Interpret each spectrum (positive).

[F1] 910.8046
[95.0852, 381] C7H11+|[97.1009, 112] C7H13+|[109.1010, 287] C8H13+|[121.1011, 110] C9H13+|[123.1168, 179] C9H15+|[135.1168, 99] C10H15+|[239.2365, 136] C16H31O+|[245.2262, 79] C18H29+|[263.2368, 157] C18H31O+|[267.2678, 86] C18H35O+|[313.2734, 138] C19H37O3+|[341.3045, 131] C21H41O3+|[575.5037, 796]|[577.5222, 79]|[579.5345, 1000] C37H71O4+|[591.4981, 119]|[603.5346, 744]|[619.5312, 117]
-> Ion formula probably C55H108NO8+. Elutes at 4051 s.

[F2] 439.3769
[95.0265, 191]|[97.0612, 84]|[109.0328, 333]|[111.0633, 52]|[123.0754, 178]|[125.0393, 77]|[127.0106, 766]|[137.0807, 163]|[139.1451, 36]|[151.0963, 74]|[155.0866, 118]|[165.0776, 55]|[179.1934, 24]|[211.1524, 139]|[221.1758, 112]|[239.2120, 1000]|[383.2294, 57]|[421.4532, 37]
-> Ion formula C27H51O4+; adduct and structure open. A better scan would help confirm this. Much of the strong signal is not assigned to this ion. Elutes at 4048 s.

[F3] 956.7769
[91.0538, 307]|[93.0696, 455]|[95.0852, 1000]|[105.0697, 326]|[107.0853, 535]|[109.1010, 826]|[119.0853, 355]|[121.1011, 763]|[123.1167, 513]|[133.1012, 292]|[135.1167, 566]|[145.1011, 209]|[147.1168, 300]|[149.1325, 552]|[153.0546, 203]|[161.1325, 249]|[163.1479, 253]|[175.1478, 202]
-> By mass alone: 163.1479 C12H19+, 161.1325 C12H17+, 153.0546 C8H9O3+, 149.1325 C11H17+, 147.1168 C11H15+, 145.1011 C11H13+, 135.1167 C10H15+, 133.1012 C10H13+, 123.1167 C9H15+, 121.1011 C9H13+, 119.0853 C9H11+, 109.1010 C8H13+, 107.0853 C8H11+, 105.0697 C8H9+, 95.0852 C7H11+, 93.0696 C7H9+, 91.0538 C7H7+. Elutes at 4061 s.

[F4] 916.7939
[95.0853, 214] C7H11+|[109.1010, 160] C8H13+|[121.1011, 130] C9H13+|[123.1168, 91] C9H15+|[135.1168, 121] C10H15+|[147.1168, 134] C11H15+|[155.1432, 96] C10H19O+|[263.2368, 144] C18H31O+|[265.2524, 147] C18H33O+|[279.2319, 147] C18H31O2+|[281.2469, 86] C18H33O2+|[601.5192, 550] C39H69O4+|[603.5343, 472] C39H71O4+|[617.5134, 1000] C39H69O5+|[619.5297, 466] C39H71O5+|[785.6262, 118]|[786.6295, 208]|[800.6451, 124]
-> Ion formula probably C57H106NO7+. Elutes at 4054 s.

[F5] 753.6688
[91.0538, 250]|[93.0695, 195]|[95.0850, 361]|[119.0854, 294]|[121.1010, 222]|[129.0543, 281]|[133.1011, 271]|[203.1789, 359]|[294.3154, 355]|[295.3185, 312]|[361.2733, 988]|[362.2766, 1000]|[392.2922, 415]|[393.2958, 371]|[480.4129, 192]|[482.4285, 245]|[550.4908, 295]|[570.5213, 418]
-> By mass alone: 133.1011 C10H13+, 121.1010 C9H13+, 119.0854 C9H11+, 95.0850 C7H11+, 93.0695 C7H9+, 91.0538 C7H7+. Elutes at 4062 s.

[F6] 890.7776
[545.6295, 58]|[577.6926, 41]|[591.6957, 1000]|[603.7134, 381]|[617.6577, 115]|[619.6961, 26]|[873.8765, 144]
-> Ion formula C55H104NO7+; adduct and structure open. A better scan would help confirm this. Elutes at 4059 s.

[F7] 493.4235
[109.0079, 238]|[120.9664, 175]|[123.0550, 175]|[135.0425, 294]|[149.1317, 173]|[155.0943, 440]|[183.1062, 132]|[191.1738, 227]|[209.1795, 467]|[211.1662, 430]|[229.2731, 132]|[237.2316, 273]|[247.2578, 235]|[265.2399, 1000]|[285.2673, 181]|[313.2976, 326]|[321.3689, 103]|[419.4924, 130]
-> Ion formula C31H57O4+; adduct and structure open. A better scan would help confirm this. Much of the strong signal is not assigned to this ion. Elutes at 4056 s.

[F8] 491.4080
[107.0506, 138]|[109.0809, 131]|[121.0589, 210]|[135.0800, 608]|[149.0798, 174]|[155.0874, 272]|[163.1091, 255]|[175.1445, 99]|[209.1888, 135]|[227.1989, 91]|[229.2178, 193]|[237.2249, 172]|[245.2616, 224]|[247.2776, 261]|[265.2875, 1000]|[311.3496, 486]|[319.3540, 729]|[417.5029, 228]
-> Ion formula C31H55O4+; adduct and structure open. Elutes at 4065 s.

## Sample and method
Sample origin: Papio anubis
Mass spectrometer: LTQ Orbitrap Velos (Thermo Scientific)
Material: fetal cardiac tissue
Dataset: MetaboLights MTBLS426 - GNPS Sexual dimorphism in the fetal cardiac response to maternal nutrient restriction.
Keywords: Papio anubis
Accession: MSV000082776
